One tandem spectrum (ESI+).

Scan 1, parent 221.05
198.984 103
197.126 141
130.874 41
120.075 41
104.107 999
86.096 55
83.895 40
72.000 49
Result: No formula scored well. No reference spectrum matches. Elutes at 31 s. CE 20.

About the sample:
MS platform: Thermo LTQ XL
Sample: run type: pooled QC; method: reversed phase C18 UPLC, LTQ XL; chromatography: Reversed phase; ACQUITY UPLC BEH C18 (50 x 2.1mm,1.7um); material: Lung
Title: Tissue Lipidomic Profiling for Detection of Non-Small Cell Lung Cancer
Accession: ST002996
